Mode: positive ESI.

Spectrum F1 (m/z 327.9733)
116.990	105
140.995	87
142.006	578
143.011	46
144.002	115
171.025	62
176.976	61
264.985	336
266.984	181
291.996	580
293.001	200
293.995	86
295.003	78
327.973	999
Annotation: Ion C9H6Cl2F6NO+, likely [M+H]+ of C9H5Cl2F6NO; structure open. (p = 0.89). Observed at 400 s.
Assigned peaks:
116.990: C5H3ClF+
142.006: C6H5ClNO+ loss of C3HClF6
264.985: C8H4ClF6O+ loss of CH2ClN
291.996: C9H5ClF6NO+ loss of HCl
327.973: C9H6Cl2F6NO+ precursor
Possible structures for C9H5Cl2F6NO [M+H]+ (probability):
2,5-dichloro-4-(1,1,2,3,3,3-hexafluoropropoxy)aniline, Nc1cc(Cl)c(OC(F)(F)C(F)C(F)(F)F)cc1Cl (0.48)
Nc1c(Cl)cc(OC(F)(F)C(F)C(F)(F)F)cc1Cl (in silico) (0.03)
something else (0.49)

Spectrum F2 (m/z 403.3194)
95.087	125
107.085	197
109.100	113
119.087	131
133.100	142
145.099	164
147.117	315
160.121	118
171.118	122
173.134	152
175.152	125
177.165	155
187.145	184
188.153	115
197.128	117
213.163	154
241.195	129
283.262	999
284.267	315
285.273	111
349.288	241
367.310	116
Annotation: Ion formula probably C26H43O3+. A better scan would help confirm this. Observed at 419 s.

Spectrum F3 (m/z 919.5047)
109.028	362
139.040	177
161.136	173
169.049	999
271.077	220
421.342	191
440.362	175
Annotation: Ion formula C49H75O16+; adduct and structure open. A better scan would help confirm this. (p = 0.94). Observed at 413 s.
Assigned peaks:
109.028: C6H5O2+
139.040: C7H7O3+
169.049: C8H9O4+

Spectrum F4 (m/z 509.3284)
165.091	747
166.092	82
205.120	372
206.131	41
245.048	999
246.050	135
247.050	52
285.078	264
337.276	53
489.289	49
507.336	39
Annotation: Ion C29H49O5S+, likely [M+H]+ of C29H48O5S; structure open. (p = 0.88). Observed at 413 s.
Assigned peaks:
165.091: C10H13O2+
245.048: C10H13O5S+
Possible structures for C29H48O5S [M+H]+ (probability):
Cc1c(C)c2c(c(C)c1OS(=O)(=O)O)CCC(C)(C=CCC(C)CCCC(C)CCCC(C)C)O2 (in silico) (0.10)
something else (0.90)

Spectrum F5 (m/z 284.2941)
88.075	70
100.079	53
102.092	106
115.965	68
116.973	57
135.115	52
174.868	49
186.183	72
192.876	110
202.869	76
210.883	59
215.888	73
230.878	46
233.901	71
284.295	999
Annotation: Ion C18H38NO+, likely [M+H]+ of C18H37NO; structure open. Observed at 523 s.

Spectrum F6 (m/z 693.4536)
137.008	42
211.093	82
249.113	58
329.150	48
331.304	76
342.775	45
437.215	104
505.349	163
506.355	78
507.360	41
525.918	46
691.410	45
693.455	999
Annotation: Ion formula probably C37H66NaO10+. Observed at 551 s.
Assigned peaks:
137.008: C3H5O6+
211.093: C9H16NaO4+
249.113: C14H17O4+
437.215: C21H34NaO8+
505.349: C28H50NaO6+ loss of C9H16O4
693.455: C37H66NaO10+ precursor

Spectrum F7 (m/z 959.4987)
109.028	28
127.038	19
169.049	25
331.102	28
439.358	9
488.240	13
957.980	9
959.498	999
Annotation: Ion C49H76NaO17+, likely [M+Na]+ of C49H76O17; structure open. This ion alone may not settle the call. (p = 0.89). Observed at 412 s.
Assigned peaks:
109.028: C6H5O2+
127.038: C6H7O3+
169.049: C8H9O4+
331.102: C14H19O9+
439.358: C30H47O2+
488.240: C27H36O8+•
959.498: C49H76NaO17+ precursor

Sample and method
Source: Acinonyx jubatus
MS platform: maXis
Study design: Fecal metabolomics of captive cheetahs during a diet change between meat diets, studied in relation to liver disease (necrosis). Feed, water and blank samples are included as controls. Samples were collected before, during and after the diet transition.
Health: healthy
Time: DAY 5
Treatment: diet change to new meat diet
Material: feces
Method: C18 positive ESI maXis
Study: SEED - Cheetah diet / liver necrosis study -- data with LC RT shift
